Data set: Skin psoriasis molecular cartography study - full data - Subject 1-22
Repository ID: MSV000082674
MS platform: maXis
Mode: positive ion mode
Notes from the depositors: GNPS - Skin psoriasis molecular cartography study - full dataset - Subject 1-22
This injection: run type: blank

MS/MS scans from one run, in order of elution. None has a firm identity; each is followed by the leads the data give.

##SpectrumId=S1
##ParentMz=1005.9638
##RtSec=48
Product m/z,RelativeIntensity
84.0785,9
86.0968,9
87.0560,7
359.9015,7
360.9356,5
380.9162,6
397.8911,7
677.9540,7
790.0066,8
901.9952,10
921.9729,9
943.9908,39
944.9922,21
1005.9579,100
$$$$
Low-mass fragments fit 87.0560 C3H7N2O+, 86.0968 C5H12N+. Commonly read as 86.0968 (leucine or isoleucine immonium), though other structures fit. No confident formula. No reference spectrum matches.

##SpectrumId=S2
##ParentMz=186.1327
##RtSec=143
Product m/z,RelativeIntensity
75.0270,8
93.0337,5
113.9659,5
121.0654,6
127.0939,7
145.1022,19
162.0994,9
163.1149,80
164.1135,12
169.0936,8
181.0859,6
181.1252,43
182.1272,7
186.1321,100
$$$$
No confident formula. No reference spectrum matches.

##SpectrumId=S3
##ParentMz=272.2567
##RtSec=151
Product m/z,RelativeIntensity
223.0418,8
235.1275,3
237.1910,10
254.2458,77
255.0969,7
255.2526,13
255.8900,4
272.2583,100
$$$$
Best ion formula, uncertain: C16H34NO2+.
Peaks:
  m/z 272.2583 C16H34NO2+ (precursor)
  m/z 254.2458 C16H32NO+ loss of H2O
Candidates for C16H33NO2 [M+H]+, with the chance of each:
  3-dehydrohexadecasphinganine, CCCCCCCCCCCCCC(=O)C(N)CO (0.16)
  N-decyl-5-hydroxyhexanamide, CCCCCCCCCCNC(=O)CCCC(C)O (0.06)
  something else (0.78)

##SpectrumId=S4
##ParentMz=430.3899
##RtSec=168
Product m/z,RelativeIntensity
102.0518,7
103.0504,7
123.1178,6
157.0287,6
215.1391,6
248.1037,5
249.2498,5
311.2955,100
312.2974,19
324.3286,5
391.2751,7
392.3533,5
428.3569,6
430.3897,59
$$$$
Best ion formula, uncertain: C25H52NO4+.
Peaks:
  m/z 430.3897 C25H52NO4+ (precursor)
  m/z 311.2955 C20H39O2+
  m/z 123.1178 C9H15+

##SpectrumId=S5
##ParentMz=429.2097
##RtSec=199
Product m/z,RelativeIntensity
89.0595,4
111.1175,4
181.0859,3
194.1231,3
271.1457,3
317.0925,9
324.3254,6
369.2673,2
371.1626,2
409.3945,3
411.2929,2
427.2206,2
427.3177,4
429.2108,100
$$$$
Low-mass fragments fit 111.1175 C8H15+, 89.0595 C4H9O2+. Commonly read as 89.0595 (polyethylene glycol unit), though other structures fit. No confident formula. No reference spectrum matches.

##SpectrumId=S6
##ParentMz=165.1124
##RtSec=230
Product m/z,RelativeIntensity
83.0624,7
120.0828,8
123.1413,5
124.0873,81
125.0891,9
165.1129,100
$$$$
Best ion formula, uncertain: C8H13N4+. This scan alone may not settle the call.
Peaks:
  m/z 165.1129 C8H13N4+ (precursor)
  m/z 124.0873 C6H10N3+ loss of C2H3N

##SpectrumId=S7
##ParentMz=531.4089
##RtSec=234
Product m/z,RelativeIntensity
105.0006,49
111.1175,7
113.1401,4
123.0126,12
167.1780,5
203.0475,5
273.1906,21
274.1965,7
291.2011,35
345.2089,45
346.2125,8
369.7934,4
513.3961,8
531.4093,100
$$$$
[M+H]+ of C30H58O5S; a weak lead is CCCCCCCCCCCCOC(=O)CCSCCC(=O)OCCCCCCC(O)CCCCC or something close to it. This scan alone may not settle the call.
Peaks:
  m/z 531.4093 C30H59O5S+ (precursor)
  m/z 513.3961 C30H57O4S+ loss of H2O
  m/z 345.2089 C18H33O4S+
  m/z 167.1780 C12H23+
  m/z 111.1175 C8H15+
  m/z 105.0006 C3H5O2S+
Candidates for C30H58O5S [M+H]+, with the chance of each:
  Didodecyl 3,3'-sulphinylbispropionate, CCCCCCCCCCCCOC(=O)CC[S+]([O-])CCC(=O)OCCCCCCCCCCCC (0.30)
  CCCCCCCCCCCCOC(=O)CCSCCC(=O)OCCCCCCC(O)CCCCC (0.14)
  CCCCCCCCCCCCOC(=O)CCSCC(O)C(=O)OCCCCCCCCCCCC (0.03)
  something else (0.53)

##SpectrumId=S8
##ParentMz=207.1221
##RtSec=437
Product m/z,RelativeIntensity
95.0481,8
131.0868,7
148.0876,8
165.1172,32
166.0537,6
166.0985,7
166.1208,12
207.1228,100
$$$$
Best ion formula, uncertain: C10H15N4O+. This scan alone may not settle the call.

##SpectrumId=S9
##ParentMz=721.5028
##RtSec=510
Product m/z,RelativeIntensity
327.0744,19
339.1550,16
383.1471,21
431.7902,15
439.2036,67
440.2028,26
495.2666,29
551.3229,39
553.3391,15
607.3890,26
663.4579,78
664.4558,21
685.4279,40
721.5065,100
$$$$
Best ion formula, uncertain: C44H70N2O4P+. This ion alone may not settle the call.
Peaks:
  m/z 721.5065 C44H70N2O4P+ (precursor)
  m/z 663.4579 C42H64O4P+ loss of C2H6N2
  m/z 607.3890 C38H56O4P+
  m/z 495.2666 C30H40O4P+
  m/z 439.2036 C26H32O4P+
